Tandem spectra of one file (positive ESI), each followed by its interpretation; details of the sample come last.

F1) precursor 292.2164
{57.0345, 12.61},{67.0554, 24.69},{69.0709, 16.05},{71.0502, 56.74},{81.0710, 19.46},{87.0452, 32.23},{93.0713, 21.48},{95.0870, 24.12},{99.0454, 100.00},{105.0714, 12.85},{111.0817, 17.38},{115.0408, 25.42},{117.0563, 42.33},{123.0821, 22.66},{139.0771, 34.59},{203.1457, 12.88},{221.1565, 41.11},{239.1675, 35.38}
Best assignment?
By mass alone: 87.0452 C4H7O2+, 81.0710 C6H9+, 71.0502 C4H7O+, 69.0709 C5H9+, 67.0554 C5H7+, 57.0345 C3H5O+. tR 4.8 min.

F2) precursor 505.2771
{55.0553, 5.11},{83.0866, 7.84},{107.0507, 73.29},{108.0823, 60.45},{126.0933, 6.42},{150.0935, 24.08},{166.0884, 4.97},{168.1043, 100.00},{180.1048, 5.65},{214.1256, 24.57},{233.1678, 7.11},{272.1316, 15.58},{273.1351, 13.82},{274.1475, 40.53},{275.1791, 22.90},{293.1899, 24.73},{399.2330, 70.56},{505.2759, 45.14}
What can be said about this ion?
By mass alone: 83.0866 C6H11+, 55.0553 C4H7+. tR 4.9 min.

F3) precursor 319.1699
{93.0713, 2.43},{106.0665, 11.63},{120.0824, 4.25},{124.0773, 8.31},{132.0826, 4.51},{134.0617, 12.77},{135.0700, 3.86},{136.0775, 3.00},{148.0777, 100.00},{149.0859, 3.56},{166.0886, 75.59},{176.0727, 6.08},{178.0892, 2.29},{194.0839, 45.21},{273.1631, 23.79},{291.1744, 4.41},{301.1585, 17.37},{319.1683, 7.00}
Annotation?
Neutral losses: H2O to 301.1585, CH2O2 to 273.1631. tR 4.9 min.

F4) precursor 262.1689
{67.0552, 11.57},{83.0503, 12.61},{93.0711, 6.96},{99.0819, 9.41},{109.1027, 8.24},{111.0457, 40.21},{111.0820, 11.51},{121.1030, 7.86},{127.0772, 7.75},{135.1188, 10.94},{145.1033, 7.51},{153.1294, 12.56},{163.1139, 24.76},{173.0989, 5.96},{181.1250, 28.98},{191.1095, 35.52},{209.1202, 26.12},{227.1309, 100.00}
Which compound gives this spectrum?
Neutral losses: H2O + NH3 to 227.1309. By mass alone: 83.0503 C5H7O+, 67.0552 C5H7+. tR 4.9 min.

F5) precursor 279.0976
{55.0671, 1.92},{57.0710, 2.28},{75.0185, 2.16},{107.0873, 2.80},{115.0771, 2.55},{121.0296, 2.52},{149.0255, 65.77},{171.0380, 3.10},{173.0532, 3.47},{201.0491, 33.11} (C7H9N2O5+ (loss of C6H6)),{219.0599, 50.83},{279.0970, 100.00} (precursor)
Annotation?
Tentative composition C13H15N2O5+. The call may need more than this one scan. tR 4.8 min.

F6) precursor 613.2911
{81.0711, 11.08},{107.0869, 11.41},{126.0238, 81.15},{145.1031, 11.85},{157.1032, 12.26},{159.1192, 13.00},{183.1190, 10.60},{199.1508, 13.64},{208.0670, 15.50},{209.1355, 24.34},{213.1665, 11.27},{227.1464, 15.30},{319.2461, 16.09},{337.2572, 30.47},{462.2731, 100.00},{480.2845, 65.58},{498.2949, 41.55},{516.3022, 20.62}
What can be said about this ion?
By mass alone: 81.0711 C6H9+. tR 4.9 min.

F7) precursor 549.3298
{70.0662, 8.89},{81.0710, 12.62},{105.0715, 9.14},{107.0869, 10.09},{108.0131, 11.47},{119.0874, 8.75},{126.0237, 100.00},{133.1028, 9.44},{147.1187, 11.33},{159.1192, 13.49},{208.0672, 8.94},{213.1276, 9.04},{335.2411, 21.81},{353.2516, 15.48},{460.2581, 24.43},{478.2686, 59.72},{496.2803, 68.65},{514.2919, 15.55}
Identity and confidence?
Neutral losses: H2O + NH3 to 514.2919. By mass alone: 81.0710 C6H9+, 70.0662 C4H8N+. tR 4.8 min.

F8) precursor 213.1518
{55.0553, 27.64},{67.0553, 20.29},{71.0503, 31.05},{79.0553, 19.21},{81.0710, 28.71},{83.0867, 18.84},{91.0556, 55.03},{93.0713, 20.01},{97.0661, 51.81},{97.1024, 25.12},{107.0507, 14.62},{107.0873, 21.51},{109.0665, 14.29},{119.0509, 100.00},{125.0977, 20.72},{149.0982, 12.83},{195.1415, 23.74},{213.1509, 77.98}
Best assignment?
Neutral losses: H2O to 195.1415. tR 4.8 min.

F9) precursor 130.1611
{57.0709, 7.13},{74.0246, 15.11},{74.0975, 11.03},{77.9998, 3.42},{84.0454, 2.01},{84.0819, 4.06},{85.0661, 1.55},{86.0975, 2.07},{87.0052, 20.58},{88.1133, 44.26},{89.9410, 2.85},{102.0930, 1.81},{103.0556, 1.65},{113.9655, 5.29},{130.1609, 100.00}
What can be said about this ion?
Neutral losses: C3H6 to 88.1133, C4H8 to 74.0975. By mass alone: 88.1133 C5H14N+, 74.0975 C4H12N+, 57.0709 C4H9+. tR 4.8 min.

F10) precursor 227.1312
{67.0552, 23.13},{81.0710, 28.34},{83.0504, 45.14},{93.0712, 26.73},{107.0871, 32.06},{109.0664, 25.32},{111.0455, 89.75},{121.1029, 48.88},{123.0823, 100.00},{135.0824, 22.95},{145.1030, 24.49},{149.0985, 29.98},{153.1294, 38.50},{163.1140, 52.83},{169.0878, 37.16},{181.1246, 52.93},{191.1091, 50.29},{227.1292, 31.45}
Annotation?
Neutral losses: 2 H2O to 191.1091, CH2O2 to 181.1246, CH2O2 + H2O to 163.1140. By mass alone: 81.0710 C6H9+, 67.0552 C5H7+. tR 4.8 min.

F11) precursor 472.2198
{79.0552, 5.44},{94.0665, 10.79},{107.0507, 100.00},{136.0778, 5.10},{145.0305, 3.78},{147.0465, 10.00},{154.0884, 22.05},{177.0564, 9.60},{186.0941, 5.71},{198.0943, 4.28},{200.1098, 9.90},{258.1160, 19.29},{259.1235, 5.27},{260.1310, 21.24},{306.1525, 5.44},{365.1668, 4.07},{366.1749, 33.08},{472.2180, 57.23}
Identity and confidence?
Tentative composition C22H34NO10+. This scan alone may not settle the call. Much of the strong signal is not assigned to this ion. tR 4.8 min.

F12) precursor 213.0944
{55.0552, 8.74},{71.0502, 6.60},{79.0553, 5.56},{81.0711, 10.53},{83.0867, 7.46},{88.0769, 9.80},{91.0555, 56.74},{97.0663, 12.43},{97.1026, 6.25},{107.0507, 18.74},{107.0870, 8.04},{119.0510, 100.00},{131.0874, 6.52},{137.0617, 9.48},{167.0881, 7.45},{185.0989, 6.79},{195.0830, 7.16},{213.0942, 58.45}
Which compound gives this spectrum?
By mass alone: 91.0555 C7H7+, 83.0867 C6H11+, 81.0711 C6H9+, 79.0553 C6H7+, 71.0502 C4H7O+, 55.0552 C4H7+. Often a marker: 91.0555 (benzyl or tropylium); isomers are possible. tR 4.9 min.

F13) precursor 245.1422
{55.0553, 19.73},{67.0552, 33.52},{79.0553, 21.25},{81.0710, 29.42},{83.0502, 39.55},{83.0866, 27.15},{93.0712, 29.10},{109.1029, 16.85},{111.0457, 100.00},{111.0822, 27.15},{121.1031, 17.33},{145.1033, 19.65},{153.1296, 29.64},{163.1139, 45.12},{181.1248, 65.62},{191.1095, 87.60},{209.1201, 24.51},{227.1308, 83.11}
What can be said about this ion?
Neutral losses: H2O to 227.1308, 2 H2O to 209.1201, 3 H2O to 191.1095, CH2O2 + H2O to 181.1248. By mass alone: 93.0712 C7H9+, 83.0866 C6H11+, 83.0502 C5H7O+, 81.0710 C6H9+, 79.0553 C6H7+, 67.0552 C5H7+, 55.0553 C4H7+. tR 4.8 min.

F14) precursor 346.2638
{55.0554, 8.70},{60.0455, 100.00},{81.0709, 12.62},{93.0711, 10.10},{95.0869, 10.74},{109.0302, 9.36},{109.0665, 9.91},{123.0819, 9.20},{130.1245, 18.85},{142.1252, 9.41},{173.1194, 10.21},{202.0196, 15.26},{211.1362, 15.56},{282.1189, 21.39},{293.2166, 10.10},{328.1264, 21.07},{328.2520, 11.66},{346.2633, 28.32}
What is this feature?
Neutral losses: H2O to 328.2520. By mass alone: 93.0711 C7H9+, 81.0709 C6H9+, 60.0455 C2H6NO+, 55.0554 C4H7+. tR 4.8 min.

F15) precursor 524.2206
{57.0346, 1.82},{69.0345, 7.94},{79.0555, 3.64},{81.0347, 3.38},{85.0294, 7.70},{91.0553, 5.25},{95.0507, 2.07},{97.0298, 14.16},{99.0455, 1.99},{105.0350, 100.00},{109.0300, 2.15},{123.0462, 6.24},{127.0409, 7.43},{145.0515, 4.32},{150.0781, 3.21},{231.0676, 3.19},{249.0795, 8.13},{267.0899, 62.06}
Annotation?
By mass alone: 91.0553 C7H7+, 85.0294 C4H5O2+, 69.0345 C4H5O+. tR 4.9 min.

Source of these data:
Source: Mus musculus
Mass spectrometer: Q Exactive
Study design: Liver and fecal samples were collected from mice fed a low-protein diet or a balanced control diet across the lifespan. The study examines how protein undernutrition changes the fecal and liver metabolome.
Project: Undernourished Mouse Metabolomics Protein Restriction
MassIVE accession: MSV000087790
